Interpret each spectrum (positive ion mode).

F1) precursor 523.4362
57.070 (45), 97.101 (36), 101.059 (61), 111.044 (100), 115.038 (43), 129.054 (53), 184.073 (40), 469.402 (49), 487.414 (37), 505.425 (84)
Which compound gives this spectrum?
Neutral losses: H2O to 505.425, 2 H2O to 487.414. Fragments with one fitting formula: 115.038 C5H7O3+, 111.044 C6H7O2+, 101.059 C5H9O2+, 97.101 C7H13+, 57.070 C4H9+. No confident formula. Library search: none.

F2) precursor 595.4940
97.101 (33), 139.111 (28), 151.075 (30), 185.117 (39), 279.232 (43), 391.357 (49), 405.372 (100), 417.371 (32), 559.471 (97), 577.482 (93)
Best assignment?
Tentative composition C36H67O6+. (p = 0.69).
Chance of each structure for C36H66O6 [M+H]+: CCCCCCC1C=CC(CCCCCCCC(=O)O)C(C(O)C(O)CCCCCCCC(=O)O)C1CCCCCC (in silico) 0.13; CCCCCCC(O)CC=CCCCCCCC(C(=O)O)C(=CCC(O)CCCCCC)CCCCCCCC(=O)O 0.04; CCCCCCC(O)CC=CCCCCCCC(C(=O)O)C(=CCCCCCCCCO)CCCCCCCC(=O)O 0.04; none of these 0.79
Peaks: m/z 97.101 C7H13+; m/z 139.111 C9H15O+; m/z 151.075 C9H11O2+; m/z 185.117 C10H17O3+; m/z 279.232 C18H31O2+; m/z 391.357 C26H47O2+; m/z 405.372 C27H49O2+ (loss of C9H18O4); m/z 417.371 C28H49O2+ (loss of C8H18O4); m/z 559.471 C36H63O4+ (loss of 2 H2O); m/z 577.482 C36H65O5+ (loss of H2O)

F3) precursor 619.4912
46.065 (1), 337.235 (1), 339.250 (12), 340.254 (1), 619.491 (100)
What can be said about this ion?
Tentative composition C36H68NaO6+. (p = 0.61).
Peaks: m/z 337.235 C18H34NaO4+; m/z 339.250 C18H36NaO4+; m/z 619.491 precursor

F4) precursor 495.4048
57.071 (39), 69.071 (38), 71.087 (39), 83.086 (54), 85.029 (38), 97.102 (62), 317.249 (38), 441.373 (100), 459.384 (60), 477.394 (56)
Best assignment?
Tentative composition C30H55O5+. (p = 0.80).
Peaks: m/z 69.071 C5H9+; m/z 85.029 C4H5O2+; m/z 97.102 C7H13+; m/z 441.373 C30H49O2+ (loss of 3 H2O); m/z 459.384 C30H51O3+ (loss of 2 H2O); m/z 477.394 C30H53O4+ (loss of H2O)

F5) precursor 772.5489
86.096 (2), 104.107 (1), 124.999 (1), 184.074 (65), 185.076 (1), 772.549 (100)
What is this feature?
Likely the lipid PC 34:3;O (C42H78NO9P, [M+H]+). (p = 0.87).
Peaks: m/z 184.074 C5H15NO4P+; m/z 772.549 precursor

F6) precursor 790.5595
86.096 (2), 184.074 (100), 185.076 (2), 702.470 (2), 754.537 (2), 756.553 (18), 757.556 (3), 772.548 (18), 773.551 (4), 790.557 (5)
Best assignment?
Likely formula C42H80NO10P ([M+H]+, ion C42H81NO10P+). Class: Glycerophospholipids. (p = 0.90).
Peaks: m/z 184.074 C5H15NO4P+; m/z 772.548 C42H79NO9P+ (loss of H2O); m/z 790.557 precursor

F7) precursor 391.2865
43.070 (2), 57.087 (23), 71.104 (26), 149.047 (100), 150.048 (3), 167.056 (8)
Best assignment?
Reads as siloxane background ion. (p = 0.95).

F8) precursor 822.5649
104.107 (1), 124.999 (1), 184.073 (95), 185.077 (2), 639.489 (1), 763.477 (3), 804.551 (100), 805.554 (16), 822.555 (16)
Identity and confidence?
Likely the lipid PC 38:6;O (C46H80NO9P, [M+H]+). (p = 0.81).
Peaks: m/z 184.073 C5H15NO4P+; m/z 804.551 C46H79NO8P+ (loss of H2O); m/z 822.555 precursor

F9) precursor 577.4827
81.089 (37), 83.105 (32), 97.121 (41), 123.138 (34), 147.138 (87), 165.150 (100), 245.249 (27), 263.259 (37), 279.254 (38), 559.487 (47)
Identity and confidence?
Tentative composition C36H65O5+. A better scan would help confirm this.

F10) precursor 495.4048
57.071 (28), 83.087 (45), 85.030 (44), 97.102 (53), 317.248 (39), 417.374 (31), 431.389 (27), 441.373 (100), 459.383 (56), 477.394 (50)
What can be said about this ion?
Tentative composition C30H55O5+.

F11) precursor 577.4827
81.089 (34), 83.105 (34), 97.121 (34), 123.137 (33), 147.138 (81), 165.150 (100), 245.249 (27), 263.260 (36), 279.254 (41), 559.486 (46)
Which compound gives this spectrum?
Tentative composition C36H65O5+. A better scan would help confirm this.

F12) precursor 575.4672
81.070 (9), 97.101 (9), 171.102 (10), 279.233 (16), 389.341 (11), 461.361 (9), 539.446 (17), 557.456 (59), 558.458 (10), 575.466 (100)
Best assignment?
Tentative composition C36H63O5+. (p = 0.83).
Peaks: m/z 81.070 C6H9+; m/z 97.101 C7H13+; m/z 171.102 C9H15O3+; m/z 389.341 C26H45O2+ (loss of C10H18O3); m/z 461.361 C29H49O4+ (loss of C7H14O); m/z 539.446 C36H59O3+ (loss of 2 H2O); m/z 557.456 C36H61O4+ (loss of H2O); m/z 575.466 precursor

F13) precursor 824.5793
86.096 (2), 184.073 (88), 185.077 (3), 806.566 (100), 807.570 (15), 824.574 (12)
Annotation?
Likely the lipid PC 38:5;O (C46H82NO9P, [M+H]+). (p = 0.88).
Peaks: m/z 184.073 C5H15NO4P+; m/z 806.566 C46H81NO8P+ (loss of H2O); m/z 824.574 precursor

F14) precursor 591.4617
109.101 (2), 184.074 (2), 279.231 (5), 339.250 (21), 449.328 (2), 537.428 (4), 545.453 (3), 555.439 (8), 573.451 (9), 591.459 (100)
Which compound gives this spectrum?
Neutral losses: H2O to 573.451, 2 H2O to 555.439. Fragments with one fitting formula: 109.101 C8H13+. No confident formula. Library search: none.

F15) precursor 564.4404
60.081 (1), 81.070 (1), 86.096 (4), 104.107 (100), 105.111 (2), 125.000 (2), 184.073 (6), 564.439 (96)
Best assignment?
Likely formula C30H62NO6P ([M+H]+, ion C30H63NO6P+). Class: Glycerophospholipids. (p = 0.94).
Peaks: m/z 104.107 C5H14NO+; m/z 184.073 C5H15NO4P+; m/z 564.439 precursor

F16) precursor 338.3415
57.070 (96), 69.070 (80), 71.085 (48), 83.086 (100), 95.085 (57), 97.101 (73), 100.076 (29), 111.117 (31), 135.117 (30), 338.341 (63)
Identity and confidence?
Likely formula C22H43NO ([M+H]+, ion C22H44NO+). Class: Fatty Acyls. (p = 0.93).
Peaks: m/z 57.070 C4H9+; m/z 69.070 C5H9+; m/z 71.085 C5H11+; m/z 83.086 C6H11+; m/z 95.085 C7H11+; m/z 97.101 C7H13+; m/z 100.076 C5H10NO+; m/z 111.117 C8H15+; m/z 135.117 C10H15+; m/z 338.341 precursor

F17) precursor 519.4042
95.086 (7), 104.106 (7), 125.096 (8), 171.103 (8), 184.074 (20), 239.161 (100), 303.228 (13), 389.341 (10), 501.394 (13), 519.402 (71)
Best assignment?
Neutral losses: H2O to 501.394. Fragments with one fitting formula: 125.096 C8H13O+, 104.106 C5H14NO+, 95.086 C7H11+. No confident formula. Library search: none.

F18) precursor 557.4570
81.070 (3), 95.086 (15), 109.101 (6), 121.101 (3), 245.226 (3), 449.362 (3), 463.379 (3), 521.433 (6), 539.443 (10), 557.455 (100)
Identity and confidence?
Tentative composition C36H61O4+. (p = 0.89).
Peaks: m/z 81.070 C6H9+; m/z 95.086 C7H11+; m/z 109.101 C8H13+; m/z 121.101 C9H13+; m/z 245.226 C18H29+; m/z 449.362 C28H49O4+ (loss of C8H12); m/z 463.379 C29H51O4+ (loss of C7H10); m/z 521.433 C36H57O2+ (loss of 2 H2O); m/z 557.455 precursor

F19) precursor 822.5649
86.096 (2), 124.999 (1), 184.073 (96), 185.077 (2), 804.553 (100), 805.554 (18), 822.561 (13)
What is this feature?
Likely the lipid PC 38:6;O (C46H80NO9P, [M+H]+). (p = 0.81).
Peaks: m/z 184.073 C5H15NO4P+; m/z 804.553 C46H79NO8P+ (loss of H2O); m/z 822.561 precursor

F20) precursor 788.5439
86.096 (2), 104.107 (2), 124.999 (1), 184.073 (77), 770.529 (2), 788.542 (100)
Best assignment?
Likely the lipid PS 36:2 (C42H78NO10P, [M+H]+). (p = 0.84).
Peaks: m/z 184.073 C5H15NO4P+; m/z 788.542 precursor

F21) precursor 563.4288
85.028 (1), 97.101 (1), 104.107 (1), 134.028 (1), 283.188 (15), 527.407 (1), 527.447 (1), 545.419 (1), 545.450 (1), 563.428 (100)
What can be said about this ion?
Fragments with one fitting formula: 104.107 C5H14NO+, 85.028 C4H5O2+. No confident formula. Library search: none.

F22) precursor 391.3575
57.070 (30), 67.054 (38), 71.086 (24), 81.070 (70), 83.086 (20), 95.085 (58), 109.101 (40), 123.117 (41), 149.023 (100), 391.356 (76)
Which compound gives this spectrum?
Composition C26H47O2+; not identified further. Class: Fatty Acyls. (p = 0.98).
Peaks: m/z 57.070 C4H9+; m/z 67.054 C5H7+; m/z 71.086 C5H11+; m/z 81.070 C6H9+; m/z 83.086 C6H11+; m/z 95.085 C7H11+; m/z 109.101 C8H13+; m/z 123.117 C9H15+; m/z 391.356 precursor

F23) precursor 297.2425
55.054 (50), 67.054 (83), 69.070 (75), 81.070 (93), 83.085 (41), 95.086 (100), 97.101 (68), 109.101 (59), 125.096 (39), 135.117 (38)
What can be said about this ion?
Tentatively the lipid FA 18:1;O2 (C18H34O4, [M+H-H2O]+). (p = 0.54).
Peaks: m/z 55.054 C4H7+; m/z 67.054 C5H7+; m/z 69.070 C5H9+; m/z 81.070 C6H9+; m/z 83.085 C6H11+; m/z 95.086 C7H11+; m/z 97.101 C7H13+; m/z 109.101 C8H13+ (loss of C10H20O3); m/z 125.096 C8H13O+ (loss of C10H20O2); m/z 135.117 C10H15+ (loss of C8H18O3)

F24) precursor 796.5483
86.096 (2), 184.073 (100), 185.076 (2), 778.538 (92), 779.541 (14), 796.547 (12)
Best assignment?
Likely the lipid PC 36:5;O (C44H78NO9P, [M+H]+). (p = 0.89).
Peaks: m/z 184.073 C5H15NO4P+; m/z 778.538 C44H77NO8P+ (loss of H2O); m/z 796.547 precursor

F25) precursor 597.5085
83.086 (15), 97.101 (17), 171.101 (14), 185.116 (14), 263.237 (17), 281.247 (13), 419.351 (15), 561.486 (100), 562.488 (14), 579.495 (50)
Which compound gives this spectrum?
Neutral losses: 2 H2O to 561.486. Fragments with one fitting formula: 171.101 C9H15O3+, 97.101 C7H13+, 83.086 C6H11+. No confident formula. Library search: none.

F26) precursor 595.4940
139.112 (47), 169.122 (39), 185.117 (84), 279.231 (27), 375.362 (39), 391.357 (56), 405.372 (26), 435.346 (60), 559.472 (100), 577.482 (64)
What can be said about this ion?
Likely formula C36H66O6 ([M+H]+, ion C36H67O6+). (p = 0.71).
Chance of each structure for C36H66O6 [M+H]+: CCCCCCC1C=CC(CCCCCCCC(=O)O)C(C(O)C(O)CCCCCCCC(=O)O)C1CCCCCC (in silico) 0.10; CCCCCCC(O)CC=CCCCCCCC(C(=O)O)C(=CCCCCCCCCO)CCCCCCCC(=O)O 0.05; CCCCCCC(O)CC=CCCCCCCC(C(=O)O)C(=CCC(O)CCCCCC)CCCCCCCC(=O)O 0.04; none of these 0.81
Peaks: m/z 139.112 C9H15O+; m/z 169.122 C10H17O2+; m/z 185.117 C10H17O3+; m/z 279.231 C18H31O2+; m/z 375.362 C26H47O+; m/z 391.357 C26H47O2+; m/z 405.372 C27H49O2+ (loss of C9H18O4); m/z 435.346 C27H47O4+ (loss of C9H20O2); m/z 559.472 C36H63O4+ (loss of 2 H2O); m/z 577.482 C36H65O5+ (loss of H2O)

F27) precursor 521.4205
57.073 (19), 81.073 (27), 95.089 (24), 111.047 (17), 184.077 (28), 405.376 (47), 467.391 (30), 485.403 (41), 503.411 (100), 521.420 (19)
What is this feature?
No confident formula. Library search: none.

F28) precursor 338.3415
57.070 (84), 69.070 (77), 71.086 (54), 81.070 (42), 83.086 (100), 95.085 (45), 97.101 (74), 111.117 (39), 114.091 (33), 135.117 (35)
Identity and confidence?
Likely formula C22H43NO ([M+H]+, ion C22H44NO+). Class: Fatty Acyls. (p = 0.93).
Peaks: m/z 57.070 C4H9+; m/z 69.070 C5H9+; m/z 71.086 C5H11+; m/z 81.070 C6H9+; m/z 83.086 C6H11+; m/z 95.085 C7H11+; m/z 97.101 C7H13+; m/z 111.117 C8H15+; m/z 114.091 C6H12NO+; m/z 135.117 C10H15+

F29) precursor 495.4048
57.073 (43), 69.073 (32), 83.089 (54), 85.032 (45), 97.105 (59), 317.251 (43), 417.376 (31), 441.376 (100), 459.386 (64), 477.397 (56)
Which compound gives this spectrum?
Tentative composition C30H55O5+. A better scan would help confirm this. Much of the strong signal is not assigned to this ion.

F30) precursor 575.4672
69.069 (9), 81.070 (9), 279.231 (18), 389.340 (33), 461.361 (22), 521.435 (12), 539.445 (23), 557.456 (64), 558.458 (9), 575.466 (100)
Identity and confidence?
Tentative composition C36H63O5+. (p = 0.83).
Peaks: m/z 69.069 C5H9+; m/z 81.070 C6H9+; m/z 279.231 C18H31O2+; m/z 389.340 C26H45O2+ (loss of C10H18O3); m/z 461.361 C29H49O4+ (loss of C7H14O); m/z 521.435 C36H57O2+ (loss of 3 H2O); m/z 539.445 C36H59O3+ (loss of 2 H2O); m/z 557.456 C36H61O4+ (loss of H2O); m/z 575.466 precursor

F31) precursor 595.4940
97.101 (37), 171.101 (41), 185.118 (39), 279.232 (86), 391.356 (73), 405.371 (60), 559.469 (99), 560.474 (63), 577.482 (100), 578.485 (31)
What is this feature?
Tentative composition C36H67O6+. (p = 0.73).
Chance of each structure for C36H66O6 [M+H]+: CCCCCCC1C=CC(CCCCCCCC(=O)O)C(C(O)C(O)CCCCCCCC(=O)O)C1CCCCCC (in silico) 0.10; CCCCCCC(O)CC=CCCCCCCC(C(=O)O)C(=CCCCCCCCCO)CCCCCCCC(=O)O 0.05; CCCCCCC(O)CC=CCCCCCCC(C(=O)O)C(=CCC(O)CCCCCC)CCCCCCCC(=O)O 0.04; none of these 0.81
Peaks: m/z 97.101 C7H13+; m/z 171.101 C9H15O3+; m/z 185.118 C10H17O3+; m/z 279.232 C18H31O2+; m/z 391.356 C26H47O2+; m/z 577.482 C36H65O5+ (loss of H2O)

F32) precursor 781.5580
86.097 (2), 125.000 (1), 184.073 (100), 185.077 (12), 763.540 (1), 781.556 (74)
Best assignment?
Likely the lipid PC 36:5 (C44H78NO8P, [M+H]+). The selected precursor is its M+1 isotope peak. (p = 0.89).

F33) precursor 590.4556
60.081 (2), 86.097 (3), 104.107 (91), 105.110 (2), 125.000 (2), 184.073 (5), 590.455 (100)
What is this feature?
Tentatively the lipid LPC O-24:2 (C32H64NO6P, [M+H]+). (p = 0.67).
Peaks: m/z 104.107 C5H14NO+; m/z 184.073 C5H15NO4P+; m/z 590.455 precursor

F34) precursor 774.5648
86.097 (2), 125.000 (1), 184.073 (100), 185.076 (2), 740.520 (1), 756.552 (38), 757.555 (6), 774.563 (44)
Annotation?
Likely formula C42H80NO9P ([M+H]+, ion C42H81NO9P+). Class: Glycerophospholipids. (p = 0.79).
Peaks: m/z 184.073 C5H15NO4P+; m/z 756.552 C42H79NO8P+ (loss of H2O); m/z 774.563 precursor

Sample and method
Source: Homo sapiens
Mass spectrometer: 6545 Q-TOF LC/MS
Study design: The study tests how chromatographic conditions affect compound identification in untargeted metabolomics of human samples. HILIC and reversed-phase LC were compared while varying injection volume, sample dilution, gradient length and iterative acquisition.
Dose: 20 uL injection
Study: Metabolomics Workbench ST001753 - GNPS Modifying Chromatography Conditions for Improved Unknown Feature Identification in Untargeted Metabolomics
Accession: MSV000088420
